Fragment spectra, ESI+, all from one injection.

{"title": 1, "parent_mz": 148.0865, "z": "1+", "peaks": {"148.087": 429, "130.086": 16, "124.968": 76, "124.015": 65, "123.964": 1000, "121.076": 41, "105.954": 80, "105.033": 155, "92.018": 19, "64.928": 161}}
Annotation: Ion formula probably C8H10N3+. A better scan would help confirm this. Much of the strong signal is not assigned to this ion. Retention 6.3 min.

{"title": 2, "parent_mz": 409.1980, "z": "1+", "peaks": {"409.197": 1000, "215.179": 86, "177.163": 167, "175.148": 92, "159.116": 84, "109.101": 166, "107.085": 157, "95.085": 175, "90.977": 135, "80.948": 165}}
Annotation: Low-mass fragments fit 159.116 C12H15+, 109.101 C8H13+, 107.085 C8H11+, 95.085 C7H11+. Candidate ion formulas, none certain: C18H34O8P+, score 0.16. Retention 6.5 min.

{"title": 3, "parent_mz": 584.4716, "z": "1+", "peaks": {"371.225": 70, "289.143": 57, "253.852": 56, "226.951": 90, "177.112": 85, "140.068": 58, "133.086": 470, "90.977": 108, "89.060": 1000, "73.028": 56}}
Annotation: Tentatively CCCCCCCCCCCCCCOCCOCCOCCOCCOCCOCCOCCOCCO or a related isomer (C30H62O9, [M+NH4]+). Retention 7.6 min.
Assigned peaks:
73.028 = C3H5O2+
89.060 = C4H9O2+
133.086 = C6H13O3+
177.112 = C8H17O4+
Candidates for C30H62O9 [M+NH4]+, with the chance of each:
53% CCCCCCCCCCCCCCOCCOCCOCCOCCOCCOCCOCCOCCO
47% something else

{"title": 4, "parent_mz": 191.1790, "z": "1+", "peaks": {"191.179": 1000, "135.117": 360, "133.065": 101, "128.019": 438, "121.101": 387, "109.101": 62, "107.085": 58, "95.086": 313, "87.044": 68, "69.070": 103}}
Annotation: Ion formula C14H23+; adduct and structure open. Retention 7.6 min.
Assigned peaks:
69.070 = C5H9+
95.086 = C7H11+
107.085 = C8H11+
109.101 = C8H13+
121.101 = C9H13+
135.117 = C10H15+
191.179 = C14H23+ precursor

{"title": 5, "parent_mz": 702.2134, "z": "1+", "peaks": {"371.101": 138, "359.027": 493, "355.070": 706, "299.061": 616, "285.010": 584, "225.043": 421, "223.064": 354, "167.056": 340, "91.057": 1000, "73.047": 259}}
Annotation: Likely siloxane background ion. Retention 9.1 min.

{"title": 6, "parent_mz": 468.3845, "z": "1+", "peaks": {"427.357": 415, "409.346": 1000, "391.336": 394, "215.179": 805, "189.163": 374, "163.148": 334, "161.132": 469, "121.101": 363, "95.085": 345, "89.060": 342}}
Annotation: Low-mass fragments fit 163.148 C12H19+, 161.132 C12H17+, 121.101 C9H13+, 95.085 C7H11+, 89.060 C4H9O2+. Candidate ion formulas, none certain: C31H50NO2+, score 0.49. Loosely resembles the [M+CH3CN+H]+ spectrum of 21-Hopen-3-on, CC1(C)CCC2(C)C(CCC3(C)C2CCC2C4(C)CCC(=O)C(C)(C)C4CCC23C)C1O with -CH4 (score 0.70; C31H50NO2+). Retention 8.2 min.

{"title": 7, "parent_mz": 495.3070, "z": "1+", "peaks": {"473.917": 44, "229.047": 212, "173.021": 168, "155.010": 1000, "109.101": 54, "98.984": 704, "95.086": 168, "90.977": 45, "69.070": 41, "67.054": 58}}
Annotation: Likely formula C24H47O8P ([M+H]+, ion C24H48O8P+). Likely class: Glycerophospholipids. Retention 6.7 min.
Assigned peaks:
67.054 = C5H7+
69.070 = C5H9+
95.086 = C7H11+
98.984 = H4O4P+
109.101 = C8H13+
155.010 = C3H8O5P+
173.021 = C3H10O6P+
229.047 = C6H14O7P+

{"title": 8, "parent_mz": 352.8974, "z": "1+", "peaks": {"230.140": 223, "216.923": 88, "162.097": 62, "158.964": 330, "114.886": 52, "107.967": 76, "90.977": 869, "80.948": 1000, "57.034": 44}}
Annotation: Likely inorganic or metal-containing ion. Retention 7.3 min.

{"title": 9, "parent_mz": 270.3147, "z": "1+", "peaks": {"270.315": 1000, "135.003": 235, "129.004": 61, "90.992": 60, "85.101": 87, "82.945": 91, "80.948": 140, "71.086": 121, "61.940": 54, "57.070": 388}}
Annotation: Ion formula C18H40N+; adduct and structure open. A better scan would help confirm this. Retention 7.5 min.

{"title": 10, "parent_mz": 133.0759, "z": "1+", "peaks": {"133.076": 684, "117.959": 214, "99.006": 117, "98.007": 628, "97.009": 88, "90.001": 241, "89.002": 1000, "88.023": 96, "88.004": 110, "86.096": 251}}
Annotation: Ion formula probably C8H9N2+. This spectrum alone may not be enough to confirm it. Much of the strong signal is not assigned to this ion. Retention 6.1 min.

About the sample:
Species: Mus musculus
Instrument: Q Exactive
Preparation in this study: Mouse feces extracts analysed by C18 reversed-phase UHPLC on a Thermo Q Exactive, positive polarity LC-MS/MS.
Medium: normal chow diet
Material: feces
Genotype: ob/ob leptin-deficient
Project: SEED - Fpr1
